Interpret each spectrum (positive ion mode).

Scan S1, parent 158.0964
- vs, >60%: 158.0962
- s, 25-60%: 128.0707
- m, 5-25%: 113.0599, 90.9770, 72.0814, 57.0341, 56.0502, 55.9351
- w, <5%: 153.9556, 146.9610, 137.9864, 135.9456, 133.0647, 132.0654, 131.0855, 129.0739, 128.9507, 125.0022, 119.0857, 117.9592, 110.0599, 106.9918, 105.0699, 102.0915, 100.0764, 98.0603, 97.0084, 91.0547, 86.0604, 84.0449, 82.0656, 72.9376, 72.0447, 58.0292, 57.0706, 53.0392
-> Mass differences fit HCN to 131.0855. Low-mass fragments fit 131.0855 C10H11+, 105.0699 C8H9+, 91.0547 C7H7+, 82.0656 C5H8N+, 53.0392 C4H5+. It comes off at 5.0 min.

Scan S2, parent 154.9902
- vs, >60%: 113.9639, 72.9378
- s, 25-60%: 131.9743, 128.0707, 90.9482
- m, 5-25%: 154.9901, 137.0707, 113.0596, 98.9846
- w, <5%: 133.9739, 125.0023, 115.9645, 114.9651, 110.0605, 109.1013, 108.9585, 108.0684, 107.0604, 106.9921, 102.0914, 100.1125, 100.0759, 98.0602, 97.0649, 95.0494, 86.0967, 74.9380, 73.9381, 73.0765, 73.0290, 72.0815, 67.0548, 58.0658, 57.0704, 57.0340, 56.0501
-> Likely inorganic or metal-containing ion. Confidence 0.80. It comes off at 5.0 min.

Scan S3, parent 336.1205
- vs, >60%: 336.1207 [C18H19NNaO4+ (precursor)]
- m, 5-25%: 308.0862, 224.2494, 83.0861 [C6H11+], 81.0703 [C6H9+], 74.0968 [C4H12N+], 69.0705 [C5H9+], 59.0496 [C3H7O+], 57.0706 [C4H9+]
- w, <5%: 97.1012 [C7H13+], 95.0856 [C7H11+], 58.0300
-> [M+Na]+ of C18H19NO4, probably Coumarin 314, CCOC(=O)c1cc2cc3c4c(c2oc1=O)CCCN4CCC3. Another ion of the same compound would help confirm this. Confidence 0.85. It comes off at 5.0 min.

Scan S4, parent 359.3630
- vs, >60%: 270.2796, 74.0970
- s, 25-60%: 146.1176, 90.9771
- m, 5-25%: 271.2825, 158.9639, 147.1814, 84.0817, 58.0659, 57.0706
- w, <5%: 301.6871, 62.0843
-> Formula candidates: C21H47N2O2+ (47% of fragment height). If C21H47N2O2+: fragments: 270.2796 C17H36NO+, 146.1176 C7H16NO2+, 84.0817 C5H10N+, 74.0970 C4H12N+, 58.0659 C3H8N+, 57.0706 C4H9+. It comes off at 5.0 min.

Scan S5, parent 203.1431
- vs, >60%: 203.1431 [C14H19O+ (precursor)], 113.9639
- s, 25-60%: 131.9745, 123.0804 [C8H11O+ (loss of C6H8)], 73.0290
- m, 5-25%: 189.1143, 186.1342, 185.1320 [C14H17+ (loss of H2O)], 175.1097, 171.0545, 161.0956 [C11H13O+ (loss of C3H6)], 159.1167 [C12H15+ (loss of C2H4O)], 157.1007 [C12H13+ (loss of C2H6O)], 154.9900, 149.0232, 147.1167 [C11H15+ (loss of C3H4O)], 147.0794, 145.1007 [C11H13+ (loss of C3H6O)], 143.0862 [C11H11+ (loss of C3H8O)], 135.1167 [C10H15+ (loss of C4H4O)], 133.1013 [C10H13+ (loss of C4H6O)], 132.0768, 131.0859 [C10H11+ (loss of C4H8O)], 121.1011 [C9H13+ (loss of C5H6O)], 119.0854 [C9H11+ (loss of C5H8O)], 116.0533, 109.0649 [C7H9O+ (loss of C7H10)], 107.0855 [C8H11+ (loss of C6H8O)], 105.0699 [C8H9+ (loss of C6H10O)], 97.0651 [C6H9O+], 95.0859 [C7H11+], 93.0699 [C7H9+], 90.0552, 81.0704 [C6H9+], 72.0449, 69.0703 [C5H9+]
-> Composition C14H19O+; not identified further. Confidence 0.94. It comes off at 5.1 min.

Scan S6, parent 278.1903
- vs, >60%: 278.1902 [C20H24N+ (precursor)], 233.1324 [C18H17+ (loss of C2H7N)], 219.0568, 201.0464, 91.0546 [C7H7+]
- s, 25-60%: 191.0853 [C15H11+ (loss of C5H13N)], 117.0701 [C9H9+], 105.0701 [C8H9+]
- m, 5-25%: 234.1361, 220.0598, 218.1089 [C17H14+•], 205.1011 [C16H13+ (loss of C4H11N)], 204.0434, 202.0505, 179.0849, 178.0775, 156.0113, 155.0848, 149.0236, 129.0699 [C10H9+], 124.0871, 118.0734, 108.0445, 106.0735, 92.0581, 84.0814 [C5H10N+], 81.0703 [C6H9+], 58.0657 [C3H8N+]
- w, <5%: 223.0796, 219.1111, 204.0928, 95.0860 [C7H11+], 83.0860, 69.0704 [C5H9+], 67.0547 [C5H7+], 57.0705 [C4H9+]
-> Composition C20H24N+; not identified further. Class: Dibenzocycloheptenes. Confidence 1.00. It comes off at 5.1 min.

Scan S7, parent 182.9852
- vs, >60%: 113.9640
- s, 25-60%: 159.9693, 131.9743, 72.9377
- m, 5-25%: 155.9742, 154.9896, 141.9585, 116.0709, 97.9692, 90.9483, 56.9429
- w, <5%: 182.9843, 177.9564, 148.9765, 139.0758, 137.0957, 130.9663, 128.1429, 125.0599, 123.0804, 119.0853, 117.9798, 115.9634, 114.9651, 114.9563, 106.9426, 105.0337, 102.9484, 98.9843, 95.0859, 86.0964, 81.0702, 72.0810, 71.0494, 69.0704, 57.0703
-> Likely inorganic or metal-containing ion. Confidence 0.80. It comes off at 5.1 min.

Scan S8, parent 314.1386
- vs, >60%: 268.0966 [C16H14NO3+ (loss of C2H6O)]
- m, 5-25%: 286.1072 [C16H16NO4+ (loss of C2H4)], 269.1000
- w, <5%: 287.1116, 270.1029, 212.1079, 102.0918, 74.0969, 58.0657
-> [M+H]+ of C18H19NO4, probably Coumarin 314, CCOC(=O)c1cc2cc3c4c(c2oc1=O)CCCN4CCC3. Class: Coumarins and derivatives. Confidence 0.88. It comes off at 5.1 min.
Candidates for C18H19NO4 [M+H]+, with the chance of each: Coumarin 314, CCOC(=O)c1cc2cc3c4c(c2oc1=O)CCCN4CCC3 88%; none of these 12%

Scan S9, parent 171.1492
- vs, >60%: 171.1492 [C9H19N2O+ (precursor)], 89.0714 [C3H9N2O+ (loss of C6H10)], 72.0450 [C3H6NO+ (loss of C6H13N)], 57.0342 [C3H5O+]
- s, 25-60%: 146.0811, 132.0808, 83.0861 [C6H11+ (loss of C3H8N2O)]
- m, 5-25%: 159.1040, 158.0959, 150.0137, 149.9400, 146.0962, 145.0884, 144.0807, 132.0659, 131.9301, 128.0708, 122.0191, 118.0651, 105.0548, 100.1123 [C6H14N+ (loss of C3H5NO)], 98.0603 [C5H8NO+ (loss of C4H11N)], 90.9035, 87.0445, 86.0607 [C4H8NO+ (loss of C5H11N)], 72.0813 [C4H10N+ (loss of C5H9NO)], 68.0500 [C4H6N+], 57.0705 [C4H9+], 56.0500 [C3H6N+], 55.0549 [C4H7+]
- w, <5%: 156.0652, 148.9780, 142.0866, 111.0442, 110.0601, 70.0656 [C4H8N+]
-> C9H19N2O+; most likely C9H18N2O as [M+H]+. No structure assigned. Confidence 0.73. It comes off at 5.1 min.

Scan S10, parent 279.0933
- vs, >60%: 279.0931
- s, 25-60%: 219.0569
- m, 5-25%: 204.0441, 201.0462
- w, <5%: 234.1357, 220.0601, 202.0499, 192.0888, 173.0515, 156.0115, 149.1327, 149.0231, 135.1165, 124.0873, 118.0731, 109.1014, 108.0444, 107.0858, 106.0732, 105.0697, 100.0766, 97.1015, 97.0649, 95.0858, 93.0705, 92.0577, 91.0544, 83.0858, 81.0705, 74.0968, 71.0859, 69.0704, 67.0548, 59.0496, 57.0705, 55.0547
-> Tentative composition C18H16OP+. It comes off at 5.1 min.

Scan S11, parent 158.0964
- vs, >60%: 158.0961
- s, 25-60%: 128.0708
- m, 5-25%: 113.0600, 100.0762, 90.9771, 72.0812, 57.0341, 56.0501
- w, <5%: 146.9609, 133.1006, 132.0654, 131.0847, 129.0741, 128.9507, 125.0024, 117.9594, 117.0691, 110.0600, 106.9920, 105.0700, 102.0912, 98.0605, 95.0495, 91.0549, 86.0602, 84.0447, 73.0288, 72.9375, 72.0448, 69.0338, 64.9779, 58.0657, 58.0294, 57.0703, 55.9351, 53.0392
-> Low-mass fragments fit 105.0700 C8H9+, 57.0703 C4H9+. It comes off at 5.1 min.

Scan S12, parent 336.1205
- vs, >60%: 336.1202 [C18H19NNaO4+ (precursor)]
- m, 5-25%: 221.9779, 101.0602 [C5H9O2+], 97.1014 [C7H13+], 95.0859 [C7H11+], 83.0859 [C6H11+], 81.0704 [C6H9+], 74.0969 [C4H12N+], 69.0703 [C5H9+], 57.0705 [C4H9+], 55.0550 [C4H7+]
- w, <5%: 265.7694, 221.9569, 71.0862 [C5H11+], 68.0289, 62.9825
-> [M+Na]+ of C18H19NO4, probably Coumarin 314, CCOC(=O)c1cc2cc3c4c(c2oc1=O)CCCN4CCC3. Another ion of the same compound would help confirm this. Confidence 0.84. It comes off at 5.1 min.

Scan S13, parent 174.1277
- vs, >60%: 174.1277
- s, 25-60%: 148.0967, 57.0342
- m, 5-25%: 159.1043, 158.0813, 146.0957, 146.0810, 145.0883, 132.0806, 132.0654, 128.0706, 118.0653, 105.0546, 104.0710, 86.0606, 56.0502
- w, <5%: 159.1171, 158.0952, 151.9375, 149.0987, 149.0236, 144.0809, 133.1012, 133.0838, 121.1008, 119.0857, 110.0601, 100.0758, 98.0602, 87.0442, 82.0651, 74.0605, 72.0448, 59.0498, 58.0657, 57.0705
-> Tentative composition C12H16N+. Much of the strong signal is not assigned to this ion. It comes off at 5.1 min.

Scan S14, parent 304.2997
- vs, >60%: 304.2997 [C21H38N+ (precursor)]
- s, 25-60%: 91.0547 [C7H7+], 80.0500 [C5H6N+]
- m, 5-25%: 212.2380 [C14H30N+ (loss of C7H8)], 90.9771, 71.0860 [C5H11+], 58.0658 [C3H8N+], 57.0707 [C4H9+]
- w, <5%: 252.7990, 176.8102, 95.0859 [C7H11+], 92.0583, 85.1011 [C6H13+], 83.0858 [C6H11+], 81.0702 [C6H9+], 74.0969 [C4H12N+]
-> [M]+ of C21H38N; a weak lead is Benzododecinium, CCCCCCCCCCCC[N+](C)(C)Cc1ccccc1 or something close to it. Confidence 0.51. It comes off at 5.1 min.
Candidates for C21H38N [M]+, with the chance of each: Benzododecinium, CCCCCCCCCCCC[N+](C)(C)Cc1ccccc1 51%; Cetylpyridinium, CCCCCCCCCCCCCCCC[n+]1ccccc1 10%; none of these 39%

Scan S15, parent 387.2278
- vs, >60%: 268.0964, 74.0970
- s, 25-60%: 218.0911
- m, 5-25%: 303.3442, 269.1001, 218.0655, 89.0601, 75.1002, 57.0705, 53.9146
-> C22H31N2O4+; most likely C22H30N2O4 as [M+H]+. No structure assigned. Much of the strong signal is not assigned to this ion. It comes off at 5.1 min.

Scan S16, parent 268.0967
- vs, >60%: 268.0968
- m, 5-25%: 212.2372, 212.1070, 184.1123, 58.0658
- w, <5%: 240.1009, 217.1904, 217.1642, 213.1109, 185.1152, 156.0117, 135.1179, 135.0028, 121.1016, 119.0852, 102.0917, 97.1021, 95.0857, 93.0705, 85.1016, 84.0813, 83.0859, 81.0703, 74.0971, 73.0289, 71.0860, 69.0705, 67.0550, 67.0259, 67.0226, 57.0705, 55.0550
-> Tentative composition C16H14NO3+. May be an in-source fragment. It comes off at 5.1 min.

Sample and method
Acquired on: Q Exactive HF
Preparation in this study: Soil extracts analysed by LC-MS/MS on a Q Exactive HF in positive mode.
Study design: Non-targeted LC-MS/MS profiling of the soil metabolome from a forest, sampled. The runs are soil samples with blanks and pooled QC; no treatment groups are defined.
Run details: run type: pooled QC
Title: Tuebingen Forest Soil Meta-Metabolome
Keywords: Soil, Meta-Metabolome
Accession: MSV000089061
